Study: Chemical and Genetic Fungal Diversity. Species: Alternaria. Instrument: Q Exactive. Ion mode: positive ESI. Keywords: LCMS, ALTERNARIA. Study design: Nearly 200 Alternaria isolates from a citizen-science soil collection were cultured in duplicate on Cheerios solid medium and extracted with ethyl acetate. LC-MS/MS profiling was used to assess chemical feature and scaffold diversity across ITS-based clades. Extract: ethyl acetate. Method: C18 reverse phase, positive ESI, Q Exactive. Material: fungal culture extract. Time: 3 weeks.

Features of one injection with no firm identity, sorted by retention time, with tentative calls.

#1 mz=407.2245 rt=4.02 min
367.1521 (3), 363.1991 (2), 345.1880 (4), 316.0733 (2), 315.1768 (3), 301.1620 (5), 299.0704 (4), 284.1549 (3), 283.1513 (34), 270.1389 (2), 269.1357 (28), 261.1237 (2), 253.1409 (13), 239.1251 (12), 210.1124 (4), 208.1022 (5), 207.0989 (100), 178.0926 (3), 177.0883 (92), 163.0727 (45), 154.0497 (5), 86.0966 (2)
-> Ion C15H31N6O7+, likely [M+H]+ of C15H30N6O7; structure open. Confidence 0.75.
Assigned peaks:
  154.0497 C7H8NO3+
  163.0727 C6H7N6+
  177.0883 C7H9N6+
  207.0989 C8H11N6O+
  301.1620 C11H21N6O4+
Ranked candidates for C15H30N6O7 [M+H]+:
  COCOCN(COC)c1nc(N(CO)COC)nc(N(COC)COC)n1, p=0.49
  other, p=0.51

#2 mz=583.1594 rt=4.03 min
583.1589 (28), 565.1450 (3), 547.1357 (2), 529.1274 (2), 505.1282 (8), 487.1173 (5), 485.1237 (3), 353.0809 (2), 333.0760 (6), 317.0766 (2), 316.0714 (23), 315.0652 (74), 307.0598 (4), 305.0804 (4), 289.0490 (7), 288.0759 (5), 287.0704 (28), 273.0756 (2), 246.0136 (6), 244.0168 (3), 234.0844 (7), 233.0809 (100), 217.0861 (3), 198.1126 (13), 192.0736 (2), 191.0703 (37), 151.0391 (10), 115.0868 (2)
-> Best ion formula, uncertain: C33H27O10+. This scan alone may not settle the call. Confidence 0.79.
Assigned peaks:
  151.0391 C8H7O3+
  191.0703 C11H11O3+
  233.0809 C13H13O4+
  287.0704 C19H11O3+
  315.0652 C20H11O4+
  333.0760 C20H13O5+
  487.1173 C31H19O6+ (C2H8O4 lost)
  505.1282 C31H21O7+ (C2H6O3 lost)
  583.1589 precursor

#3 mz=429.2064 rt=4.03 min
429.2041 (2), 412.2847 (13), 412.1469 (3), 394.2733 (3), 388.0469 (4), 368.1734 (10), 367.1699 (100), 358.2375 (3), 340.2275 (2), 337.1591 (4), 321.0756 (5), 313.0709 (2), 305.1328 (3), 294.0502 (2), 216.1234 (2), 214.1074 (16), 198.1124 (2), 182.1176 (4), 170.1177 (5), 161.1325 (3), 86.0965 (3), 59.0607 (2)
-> Ion C15H30N6NaO7+, likely [M+Na]+ of C15H30N6O7; structure open. Another ion of the same compound would help confirm this. Confidence 0.70.
Assigned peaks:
  170.1177 C9H16NO2+
  182.1176 C10H16NO2+
  367.1699 C13H24N6NaO5+ (C2H6O2 lost)
  429.2041 precursor

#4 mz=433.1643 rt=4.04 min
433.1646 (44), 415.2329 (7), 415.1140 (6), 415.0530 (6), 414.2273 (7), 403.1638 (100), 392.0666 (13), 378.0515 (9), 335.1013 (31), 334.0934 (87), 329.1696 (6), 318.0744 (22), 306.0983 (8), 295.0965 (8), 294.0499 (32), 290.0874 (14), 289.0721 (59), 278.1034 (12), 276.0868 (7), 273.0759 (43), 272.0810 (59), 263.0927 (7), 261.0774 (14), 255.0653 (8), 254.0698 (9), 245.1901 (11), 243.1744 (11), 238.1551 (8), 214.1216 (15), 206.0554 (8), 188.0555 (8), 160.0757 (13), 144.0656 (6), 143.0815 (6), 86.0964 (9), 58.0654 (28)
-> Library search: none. No formula scored well. Fragments with one fitting formula: 144.0656 C6H10NO3+, 143.0815 C6H11N2O2+, 86.0964 C5H12N+, 58.0654 C3H8N+.

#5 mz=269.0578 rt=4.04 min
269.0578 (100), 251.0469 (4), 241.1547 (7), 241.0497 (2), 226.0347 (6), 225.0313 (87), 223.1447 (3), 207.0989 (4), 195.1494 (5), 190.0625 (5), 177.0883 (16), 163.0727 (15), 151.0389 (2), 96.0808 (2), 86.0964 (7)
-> Best ion formula, uncertain: C13H14ClO4+. Confidence 0.67.
Assigned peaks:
  225.0313 C11H10ClO3+ (C2H4O lost)
  251.0469 C13H12ClO3+ (H2O lost)
  269.0578 precursor
Ranked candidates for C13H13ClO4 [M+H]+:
  Cc1cc(O)c2c(=O)cc(CC(C)O)oc2c1Cl, p=0.18
  Cc1cc(O)c(Cl)c2oc(CC(C)O)cc(=O)c12 (in silico), p=0.04
  Cc1c(Cl)c(O)cc2oc(CC(C)O)cc(=O)c12 (in silico), p=0.03
  other, p=0.75

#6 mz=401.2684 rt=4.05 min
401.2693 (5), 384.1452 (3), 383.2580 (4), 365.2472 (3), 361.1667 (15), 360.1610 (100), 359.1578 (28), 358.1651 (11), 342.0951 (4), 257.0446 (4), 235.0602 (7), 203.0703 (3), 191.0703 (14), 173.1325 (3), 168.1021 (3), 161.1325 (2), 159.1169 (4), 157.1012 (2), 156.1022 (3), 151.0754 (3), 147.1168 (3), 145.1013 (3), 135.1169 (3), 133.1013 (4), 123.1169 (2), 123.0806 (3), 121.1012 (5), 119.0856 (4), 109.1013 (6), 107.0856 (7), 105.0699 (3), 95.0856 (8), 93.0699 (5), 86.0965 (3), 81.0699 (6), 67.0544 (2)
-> Ion formula C25H37O4+; adduct and structure open. Some main peaks are unassigned, so the spectrum may be mixed.

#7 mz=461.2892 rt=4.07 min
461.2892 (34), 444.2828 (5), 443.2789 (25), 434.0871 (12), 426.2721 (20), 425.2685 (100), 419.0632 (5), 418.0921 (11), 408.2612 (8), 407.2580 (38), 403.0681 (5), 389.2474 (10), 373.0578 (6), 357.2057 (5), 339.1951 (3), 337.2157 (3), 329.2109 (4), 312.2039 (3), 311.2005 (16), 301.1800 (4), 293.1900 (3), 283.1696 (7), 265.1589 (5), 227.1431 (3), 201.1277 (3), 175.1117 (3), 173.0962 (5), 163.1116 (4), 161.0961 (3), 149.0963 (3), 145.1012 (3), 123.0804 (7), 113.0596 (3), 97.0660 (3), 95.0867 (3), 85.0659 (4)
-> Ion C27H41O6+, likely [M+H]+ of C27H40O6; structure open. Class: Steroids and steroid derivatives. Confidence 0.79.
Assigned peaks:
  123.0804 C8H11O+
  173.0962 C12H13O+
  283.1696 C19H23O2+
  311.2005 C21H27O2+
  329.2109 C21H29O3+
  357.2057 C22H29O4+
  389.2474 C27H33O2+ (H8O4 lost)
  407.2580 C27H35O3+ (3 H2O lost)
  425.2685 C27H37O4+ (2 H2O lost)
  443.2789 C27H39O5+ (H2O lost)
  461.2892 precursor

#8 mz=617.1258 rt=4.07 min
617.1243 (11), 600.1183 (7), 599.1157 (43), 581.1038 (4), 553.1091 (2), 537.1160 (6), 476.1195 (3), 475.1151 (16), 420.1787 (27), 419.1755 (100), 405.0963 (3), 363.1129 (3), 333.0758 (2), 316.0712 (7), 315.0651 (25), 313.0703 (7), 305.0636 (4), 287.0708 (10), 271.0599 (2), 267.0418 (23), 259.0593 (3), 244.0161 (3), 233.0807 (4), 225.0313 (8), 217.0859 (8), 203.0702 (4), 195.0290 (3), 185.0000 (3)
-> Best ion formula, uncertain: C30H26NaO13+. Another ion of the same compound would help confirm this. Some main peaks are unassigned, so the spectrum may be mixed.

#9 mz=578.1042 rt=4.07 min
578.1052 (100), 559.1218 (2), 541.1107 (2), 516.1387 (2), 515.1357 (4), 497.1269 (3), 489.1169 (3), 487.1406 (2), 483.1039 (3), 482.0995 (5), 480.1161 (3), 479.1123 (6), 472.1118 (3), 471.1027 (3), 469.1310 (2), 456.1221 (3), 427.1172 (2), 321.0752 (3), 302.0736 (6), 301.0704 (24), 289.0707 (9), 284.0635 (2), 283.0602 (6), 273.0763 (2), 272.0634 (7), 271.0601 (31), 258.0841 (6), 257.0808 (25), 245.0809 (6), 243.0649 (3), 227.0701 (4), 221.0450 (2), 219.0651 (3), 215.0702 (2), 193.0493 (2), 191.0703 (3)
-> Ion C30H21NNaO10+, likely [M+Na]+ of C30H21NO10; structure open. Another ion of the same compound would help confirm this. Confidence 0.71.
Assigned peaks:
  191.0703 C11H11O3+
  193.0493 C10H9O4+
  215.0702 C13H11O3+
  219.0651 C12H11O4+
  221.0450 C11H9O5+
  227.0701 C14H11O3+
  243.0649 C14H11O4+
  245.0809 C14H13O4+
  257.0808 C15H13O4+
  271.0601 C15H11O5+
  273.0763 C15H13O5+
  283.0602 C16H11O5+
  289.0707 C15H13O6+
  301.0704 C16H13O6+
  321.0752 C19H13O5+
  427.1172 C26H19O6+
  456.1221 C28H19NNaO4+
  479.1123 C29H19O7+ (CH2NNaO3 lost)
  482.0995 C29H17NNaO5+ (CH4O5 lost)
  578.1052 precursor

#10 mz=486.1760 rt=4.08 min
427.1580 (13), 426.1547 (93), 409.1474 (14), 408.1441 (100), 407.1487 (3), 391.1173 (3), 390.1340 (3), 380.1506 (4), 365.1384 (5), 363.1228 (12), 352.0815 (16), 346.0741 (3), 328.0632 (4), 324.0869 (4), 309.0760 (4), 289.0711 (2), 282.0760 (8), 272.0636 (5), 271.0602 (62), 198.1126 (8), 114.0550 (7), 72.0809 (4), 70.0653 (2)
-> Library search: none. No formula scored well. Mass differences fit C2H4O2 to 426.1547. Fragments with one fitting formula: 114.0550 C5H8NO2+.

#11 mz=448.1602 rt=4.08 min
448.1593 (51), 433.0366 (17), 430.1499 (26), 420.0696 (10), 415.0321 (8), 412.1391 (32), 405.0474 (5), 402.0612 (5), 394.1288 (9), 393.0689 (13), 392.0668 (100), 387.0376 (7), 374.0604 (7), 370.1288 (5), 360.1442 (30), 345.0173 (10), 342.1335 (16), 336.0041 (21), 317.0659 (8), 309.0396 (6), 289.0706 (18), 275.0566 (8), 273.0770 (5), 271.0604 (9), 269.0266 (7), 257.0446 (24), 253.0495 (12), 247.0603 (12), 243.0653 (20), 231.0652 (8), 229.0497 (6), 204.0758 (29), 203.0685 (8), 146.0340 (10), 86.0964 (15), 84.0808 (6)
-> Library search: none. No formula scored well. Mass differences fit H2O to 430.1499, 2 H2O to 412.1391. Fragments with one fitting formula: 86.0964 C5H12N+, 84.0808 C5H10N+.

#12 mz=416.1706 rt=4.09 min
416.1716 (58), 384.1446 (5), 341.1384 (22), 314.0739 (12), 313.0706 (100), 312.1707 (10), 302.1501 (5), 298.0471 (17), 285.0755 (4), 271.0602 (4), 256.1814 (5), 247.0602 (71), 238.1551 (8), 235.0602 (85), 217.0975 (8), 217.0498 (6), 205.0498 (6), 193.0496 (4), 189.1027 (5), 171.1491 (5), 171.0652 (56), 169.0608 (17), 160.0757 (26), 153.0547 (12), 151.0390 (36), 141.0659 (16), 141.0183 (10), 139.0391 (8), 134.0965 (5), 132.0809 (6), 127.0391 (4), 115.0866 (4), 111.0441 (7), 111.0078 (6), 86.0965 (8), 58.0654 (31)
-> Best ion formula, uncertain: C22H26NO7+. This scan alone may not settle the call. Confidence 0.88.
Assigned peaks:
  58.0654 C3H8N+
  86.0965 C5H12N+
  111.0078 C5H3O3+
  111.0441 C6H7O2+
  127.0391 C6H7O3+
  132.0809 C9H10N+
  134.0965 C9H12N+
  139.0391 C7H7O3+
  141.0183 C6H5O4+
  151.0390 C8H7O3+
  153.0547 C8H9O3+
  160.0757 C10H10NO+
  171.0652 C8H11O4+
  193.0496 C10H9O4+
  205.0498 C11H9O4+
  217.0498 C12H9O4+
  235.0602 C12H11O5+
  247.0602 C13H11O5+
  271.0602 C15H11O5+
  285.0755 C16H13O5+
  298.0471 C16H10O6+•
  313.0706 C17H13O6+
  341.1384 C20H21O5+ (C2H5NO2 lost)
  384.1446 C21H22NO6+ (CH4O lost)
  416.1716 precursor

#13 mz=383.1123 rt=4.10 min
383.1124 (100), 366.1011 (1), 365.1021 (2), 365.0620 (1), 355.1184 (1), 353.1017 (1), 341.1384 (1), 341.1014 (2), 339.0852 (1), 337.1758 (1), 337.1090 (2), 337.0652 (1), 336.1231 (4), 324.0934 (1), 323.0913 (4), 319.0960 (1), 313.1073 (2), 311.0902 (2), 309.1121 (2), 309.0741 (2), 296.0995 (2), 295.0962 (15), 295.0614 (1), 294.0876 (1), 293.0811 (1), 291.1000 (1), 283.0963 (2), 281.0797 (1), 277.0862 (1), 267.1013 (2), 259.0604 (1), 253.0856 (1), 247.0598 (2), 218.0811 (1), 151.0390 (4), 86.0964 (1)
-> Ion C21H19O7+, likely [M+H]+ of C21H18O7; structure open. Confidence 0.76.
Assigned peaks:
  151.0390 C8H7O3+
  247.0598 C13H11O5+
  253.0856 C16H13O3+
  259.0604 C14H11O5+
  267.1013 C17H15O3+
  277.0862 C18H13O3+
  283.0963 C17H15O4+
  293.0811 C18H13O4+ (C3H6O3 lost)
  295.0962 C18H15O4+ (C3H4O3 lost)
  309.1121 C19H17O4+ (C2H2O3 lost)
  313.1073 C18H17O5+ (C3H2O2 lost)
  319.0960 C20H15O4+ (CH2O2 + H2O lost)
  323.0913 C19H15O5+ (C2H4O2 lost)
  341.1014 C19H17O6+ (C2H2O lost)
  353.1017 C20H17O6+ (CH2O lost)
  355.1184 C20H19O6+ (CO lost)
  365.1021 C21H17O6+ (H2O lost)
  383.1124 precursor

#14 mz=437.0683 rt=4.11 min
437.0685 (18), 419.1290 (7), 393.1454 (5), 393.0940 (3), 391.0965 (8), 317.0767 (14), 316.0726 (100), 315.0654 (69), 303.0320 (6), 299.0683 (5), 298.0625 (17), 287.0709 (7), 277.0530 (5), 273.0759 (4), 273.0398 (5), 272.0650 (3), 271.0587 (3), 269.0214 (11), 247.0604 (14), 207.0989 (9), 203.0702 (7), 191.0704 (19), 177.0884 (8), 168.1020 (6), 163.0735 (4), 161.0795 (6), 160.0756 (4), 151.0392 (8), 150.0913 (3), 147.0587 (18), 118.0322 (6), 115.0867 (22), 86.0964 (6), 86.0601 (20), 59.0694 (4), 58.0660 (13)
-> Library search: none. No formula scored well. Fragments with one fitting formula: 168.1020 C9H14NO2+, 115.0867 C5H11N2O+, 86.0964 C5H12N+, 86.0601 C4H8NO+.

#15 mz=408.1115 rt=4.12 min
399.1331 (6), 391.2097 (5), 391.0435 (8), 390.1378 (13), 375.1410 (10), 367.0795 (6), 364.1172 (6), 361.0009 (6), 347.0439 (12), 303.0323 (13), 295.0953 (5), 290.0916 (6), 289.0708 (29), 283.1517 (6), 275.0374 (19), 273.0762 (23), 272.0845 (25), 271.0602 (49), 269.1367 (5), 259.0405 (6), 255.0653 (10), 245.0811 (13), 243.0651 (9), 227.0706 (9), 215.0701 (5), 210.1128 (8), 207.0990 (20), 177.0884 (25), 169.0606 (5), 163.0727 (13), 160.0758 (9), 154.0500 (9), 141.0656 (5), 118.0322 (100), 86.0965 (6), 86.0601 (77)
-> Best ion formula, uncertain: C19H22NO7S+. This scan alone may not settle the call. Confidence 0.82.
Assigned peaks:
  86.0601 C4H8NO+
  86.0965 C5H12N+
  118.0322 C4H8NOS+
  154.0500 C7H8NO3+
  160.0758 C10H10NO+
  210.1128 C11H16NO3+
  215.0701 C13H11O3+
  227.0706 C14H11O3+
  243.0651 C14H11O4+
  245.0811 C14H13O4+
  255.0653 C15H11O4+
  271.0602 C15H11O5+
  273.0762 C15H13O5+
  275.0374 C14H11O4S+
  289.0708 C15H13O6+
  303.0323 C15H11O5S+

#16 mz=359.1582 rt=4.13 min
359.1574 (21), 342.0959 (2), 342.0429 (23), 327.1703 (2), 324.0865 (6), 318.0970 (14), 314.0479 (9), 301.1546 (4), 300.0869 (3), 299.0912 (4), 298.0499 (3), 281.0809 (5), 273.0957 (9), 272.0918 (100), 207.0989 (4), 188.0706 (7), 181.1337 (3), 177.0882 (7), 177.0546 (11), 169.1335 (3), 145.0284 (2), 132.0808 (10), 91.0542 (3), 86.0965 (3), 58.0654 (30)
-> Ion C17H24N2NaO5+, likely [M+Na]+ of C17H24N2O5; structure open. Another ion of the same compound would help confirm this. Confidence 0.79.
Assigned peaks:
  58.0654 C3H8N+
  132.0808 C9H10N+
  177.0546 C10H9O3+
  177.0882 C9H14NaO2+
  188.0706 C11H10NO2+
  272.0918 C15H14NO4+ (C2H10NNaO lost)
  359.1574 precursor
